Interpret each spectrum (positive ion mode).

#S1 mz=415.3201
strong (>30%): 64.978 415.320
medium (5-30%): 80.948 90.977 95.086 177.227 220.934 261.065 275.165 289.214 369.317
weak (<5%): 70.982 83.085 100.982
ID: Composition C27H43O3+; not identified further. This scan alone may not settle the call. Retention 7.1 min.

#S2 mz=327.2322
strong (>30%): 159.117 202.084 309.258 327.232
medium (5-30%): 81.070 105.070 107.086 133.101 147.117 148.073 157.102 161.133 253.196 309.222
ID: Composition C22H31O2+; not identified further. Retention 4.7 min.

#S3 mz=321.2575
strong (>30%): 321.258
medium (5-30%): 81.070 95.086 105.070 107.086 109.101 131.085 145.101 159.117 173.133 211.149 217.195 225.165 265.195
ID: Tentative composition C24H33+. This scan alone may not settle the call. Retention 5.7 min.
Possible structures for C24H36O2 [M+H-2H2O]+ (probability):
- CC12CCC(O)CC1=CC(O)C1C2CCC2(C)C(C3=CCCC3)CCC12 (26%)
- CC#CC(C)(O)C1CCC2C3CC=C4CC(O)CCC4(C)C3CCC21C (5%)
- CC12CCC(C3=CCCC3)CC1=CC(O)C1C2CCC2(C)C(O)CCC12 (5%)
- C=CCC1(O)CC2C3CC=C4CC(O)CCC4(C)C3CCC2(C)C1=CC (3%)
- not listed (61%)
Peak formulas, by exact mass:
- 81.070 C6H9+
- 95.086 C7H11+
- 105.070 C8H9+
- 107.086 C8H11+
- 109.101 C8H13+
- 131.085 C10H11+
- 145.101 C11H13+
- 159.117 C12H15+
- 173.133 C13H17+
- 211.149 C16H19+
- 217.195 C16H25+
- 225.165 C17H21+ (C7H12 lost)
- 265.195 C20H25+ (C4H8 lost)
- 321.258 precursor

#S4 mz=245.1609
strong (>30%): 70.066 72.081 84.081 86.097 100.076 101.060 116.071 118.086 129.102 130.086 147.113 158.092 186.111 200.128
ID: C10H21N4O3+; most likely C10H20N4O3 as [M+H]+. No structure assigned. Likely class: Carboxylic acids and derivatives. Retention 0.4 min.
Peak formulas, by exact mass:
- 70.066 C4H8N+
- 72.081 C4H10N+
- 84.081 C5H10N+
- 86.097 C5H12N+
- 100.076 C5H10NO+
- 101.060 C5H9O2+
- 116.071 C5H10NO2+
- 118.086 C5H12NO2+
- 129.102 C6H13N2O+
- 130.086 C6H12NO2+
- 147.113 C6H15N2O2+ (C4H6N2O lost)
- 158.092 C6H12N3O2+ (C4H9NO lost)

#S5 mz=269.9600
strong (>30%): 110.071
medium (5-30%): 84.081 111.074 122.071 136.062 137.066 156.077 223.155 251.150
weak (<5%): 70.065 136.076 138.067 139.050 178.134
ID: Formula: undetermined. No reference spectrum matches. Retention 0.3 min.

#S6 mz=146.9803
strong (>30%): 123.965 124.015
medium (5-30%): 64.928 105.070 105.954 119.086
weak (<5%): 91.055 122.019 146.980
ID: Formula: undetermined. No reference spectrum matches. Retention 5.6 min.

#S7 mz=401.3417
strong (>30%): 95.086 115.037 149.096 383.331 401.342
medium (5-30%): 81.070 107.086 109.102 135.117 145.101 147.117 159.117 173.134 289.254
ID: Tentative composition C27H45O2+. Likely class: Steroids and steroid derivatives. Retention 6.0 min.
Possible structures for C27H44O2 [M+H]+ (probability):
- 27alpha-Hydroxy-8-dehydrocholesterol, CC(CO)CCCC(C)C1CCC2C3=C(CCC21C)C1(C)CCC(O)CC1=CC3 (14%)
- cholesta-5,7-dien-3beta,25-diol, CC(CCCC(C)(C)O)C1CCC2C3=CC=C4CC(O)CCC4(C)C3CCC21C (7%)
- cholesta-5,7-dien-3beta,24S-diol, CC(C)C(O)CCC(C)C1CCC2C3=CC=C4CC(O)CCC4(C)C3CCC21C (5%)
- not listed (74%)
Peak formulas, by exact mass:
- 81.070 C6H9+
- 95.086 C7H11+
- 107.086 C8H11+
- 109.102 C8H13+
- 135.117 C10H15+
- 145.101 C11H13+
- 147.117 C11H15+
- 149.096 C10H13O+
- 159.117 C12H15+
- 289.254 C20H33O+
- 383.331 C27H43O+ (H2O lost)
- 401.342 precursor

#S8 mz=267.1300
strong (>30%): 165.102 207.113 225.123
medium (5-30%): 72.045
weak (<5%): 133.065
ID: Small ions: 72.045 C3H6NO+. Formula: undetermined. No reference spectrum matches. Retention 2.9 min.

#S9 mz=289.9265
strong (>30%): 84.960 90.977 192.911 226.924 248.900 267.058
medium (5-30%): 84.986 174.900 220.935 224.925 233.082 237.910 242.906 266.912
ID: Likely inorganic or metal-containing ion. Retention 12.1 min.

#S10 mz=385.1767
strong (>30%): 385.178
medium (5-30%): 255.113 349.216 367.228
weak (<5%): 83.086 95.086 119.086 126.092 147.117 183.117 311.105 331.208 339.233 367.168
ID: Small ions: 147.117 C11H15+, 126.092 C7H12NO+, 119.086 C9H11+, 95.086 C7H11+, 83.086 C6H11+. Formula: undetermined. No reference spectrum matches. Retention 3.7 min.

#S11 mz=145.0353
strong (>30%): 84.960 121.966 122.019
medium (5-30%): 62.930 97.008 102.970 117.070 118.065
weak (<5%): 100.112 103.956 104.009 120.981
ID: Formula: undetermined. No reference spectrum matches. Retention 3.0 min.

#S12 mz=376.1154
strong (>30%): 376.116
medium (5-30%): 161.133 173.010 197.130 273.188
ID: Tentative composition C20H19NNaO5+. Retention 4.6 min.

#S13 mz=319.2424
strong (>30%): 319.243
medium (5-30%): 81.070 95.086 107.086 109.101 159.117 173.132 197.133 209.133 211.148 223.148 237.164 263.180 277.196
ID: Tentative composition C24H31+. Retention 4.5 min.
Peak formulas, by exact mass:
- 81.070 C6H9+
- 95.086 C7H11+
- 107.086 C8H11+
- 109.101 C8H13+
- 159.117 C12H15+
- 173.132 C13H17+
- 197.133 C15H17+
- 209.133 C16H17+
- 211.148 C16H19+
- 223.148 C17H19+ (C7H12 lost)
- 237.164 C18H21+ (C6H10 lost)
- 263.180 C20H23+ (C4H8 lost)
- 277.196 C21H25+ (C3H6 lost)
- 319.243 precursor

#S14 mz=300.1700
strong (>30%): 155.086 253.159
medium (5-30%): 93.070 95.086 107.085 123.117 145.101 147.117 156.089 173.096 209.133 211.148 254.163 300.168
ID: Formula candidates: C17H22N3O2+ (93% of fragment height). Top candidate: [M+H]+ of C17H21N3O2. Under C17H22N3O2+: fragment formulas: 211.148 C16H19+, 209.133 C16H17+, 173.096 C12H13O+, 155.086 C12H11+, 147.117 C11H15+, 145.101 C11H13+, 123.117 C9H15+, 107.085 C8H11+, 95.086 C7H11+, 93.070 C7H9+. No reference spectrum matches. Retention 4.6 min.

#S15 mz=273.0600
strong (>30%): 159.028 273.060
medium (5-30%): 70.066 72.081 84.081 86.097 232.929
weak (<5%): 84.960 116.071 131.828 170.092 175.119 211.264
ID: C10H10N4NaO4+; most likely C10H10N4O4 as [M+Na]+. No structure assigned. Retention 0.5 min.
Possible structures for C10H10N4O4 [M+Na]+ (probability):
- O=c1[nH]cnc2c1ncn2C1OC(CO)C2OC21 (9%)
- O=c1[nH]cnc2c1ncn2C1OC(CO)=CC1O (3%)
- not listed (88%)
Peak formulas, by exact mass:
- 70.066 C4H8N+
- 159.028 C5H4N4NaO+
- 273.060 precursor

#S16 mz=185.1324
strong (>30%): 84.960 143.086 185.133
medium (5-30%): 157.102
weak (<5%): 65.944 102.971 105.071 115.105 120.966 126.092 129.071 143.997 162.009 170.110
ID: Tentative composition C14H17+. This scan alone may not settle the call. Retention 5.1 min.
Peak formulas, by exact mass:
- 105.071 C8H9+ (C6H8 lost)
- 129.071 C10H9+ (C4H8 lost)
- 143.086 C11H11+ (C3H6 lost)
- 157.102 C12H13+ (C2H4 lost)
- 185.133 precursor

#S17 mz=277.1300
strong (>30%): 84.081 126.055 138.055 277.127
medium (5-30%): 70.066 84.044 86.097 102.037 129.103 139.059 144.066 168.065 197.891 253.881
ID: Small ions: 144.066 C6H10NO3+, 138.055 C7H8NO2+, 129.103 C6H13N2O+, 86.097 C5H12N+, 84.081 C5H10N+, 84.044 C4H6NO+, 70.066 C4H8N+. Commonly read as 84.081 (lysine or pipecolate immonium), 84.044 (glutamate or glutamine fragment), though other structures fit. Formula candidates: C13H17N4O3+ (70% of fragment height). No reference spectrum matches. Retention 0.5 min.

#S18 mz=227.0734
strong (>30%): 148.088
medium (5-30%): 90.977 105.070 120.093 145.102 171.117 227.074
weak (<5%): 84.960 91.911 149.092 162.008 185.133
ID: Formula candidates: C11H15O3S+ (54% of fragment height). Top candidate: [M+H]+ of C11H14O3S. Under C11H15O3S+: fragment formulas: 145.102 C11H13+, 105.070 C8H9+. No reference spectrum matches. Retention 4.4 min.

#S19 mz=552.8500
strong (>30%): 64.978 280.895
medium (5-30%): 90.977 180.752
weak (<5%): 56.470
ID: Likely inorganic or metal-containing ion. Retention 11.9 min.

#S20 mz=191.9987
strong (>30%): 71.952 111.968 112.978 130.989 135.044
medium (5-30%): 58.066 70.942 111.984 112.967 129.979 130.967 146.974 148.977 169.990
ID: Likely inorganic or metal-containing ion. Retention 12.1 min.

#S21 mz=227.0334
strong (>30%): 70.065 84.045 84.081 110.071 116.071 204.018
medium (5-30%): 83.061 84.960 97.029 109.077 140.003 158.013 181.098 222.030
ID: Small ions: 110.071 C5H8N3+, 97.029 C5H5O2+, 84.045 C4H6NO+, 83.061 C4H7N2+, 70.065 C4H8N+. Commonly read as 110.071 (histidine immonium), 84.045 (glutamate or glutamine fragment), 70.065 (proline immonium), though other structures fit. Formula candidates: C5H11N2O6S+ (43% of fragment height). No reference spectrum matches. Retention 0.3 min.

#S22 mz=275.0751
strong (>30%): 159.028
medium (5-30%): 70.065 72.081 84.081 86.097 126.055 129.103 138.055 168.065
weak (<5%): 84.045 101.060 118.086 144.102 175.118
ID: Likely Deoxyinosine, O=c1[nH]cnc2c1ncn2C1CC(O)C(CO)O1 (C10H12N4O4, [M+Na]+). Retention 0.5 min.
Possible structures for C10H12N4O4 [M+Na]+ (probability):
- Deoxyinosine, O=c1[nH]cnc2c1ncn2C1CC(O)C(CO)O1 (72%)
- not listed (28%)
Peak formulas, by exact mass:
- 70.065 C4H8N+
- 72.081 C4H10N+
- 84.045 C4H6NO+
- 84.081 C5H10N+
- 126.055 C6H8NO2+
- 138.055 C7H8NO2+
- 159.028 C5H4N4NaO+
- 168.065 C8H10NO3+

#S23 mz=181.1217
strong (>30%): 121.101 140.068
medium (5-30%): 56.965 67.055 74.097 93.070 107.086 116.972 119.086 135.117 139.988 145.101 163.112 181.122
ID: C11H17O2+; most likely C11H16O2 as [M+H]+. No structure assigned. Retention 5.8 min.
Peak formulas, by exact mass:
- 67.055 C5H7+
- 93.070 C7H9+ (C4H8O2 lost)
- 107.086 C8H11+ (C3H6O2 lost)
- 119.086 C9H11+ (C2H6O2 lost)
- 121.101 C9H13+ (C2H4O2 lost)
- 135.117 C10H15+ (CH2O2 lost)
- 145.101 C11H13+ (2 H2O lost)
- 163.112 C11H15O+ (H2O lost)
- 181.122 precursor

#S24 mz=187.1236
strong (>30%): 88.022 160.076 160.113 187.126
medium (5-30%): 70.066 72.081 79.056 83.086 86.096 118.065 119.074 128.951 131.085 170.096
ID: Precursor loses HCN to 160.113. Small ions: 160.113 C11H14N+, 131.085 C10H11+, 118.065 C8H8N+, 83.086 C6H11+. Formula: undetermined. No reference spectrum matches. Retention 2.8 min.

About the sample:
Sample origin: Rattus norvegicus
Mass spectrometer: Q Exactive
Preparation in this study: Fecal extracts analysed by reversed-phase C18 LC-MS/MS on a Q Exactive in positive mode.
Material: feces
Treatment: control diet
Setting: chronic disruption of rhythms
Study: ONR Primary - Rat - fecal
Repository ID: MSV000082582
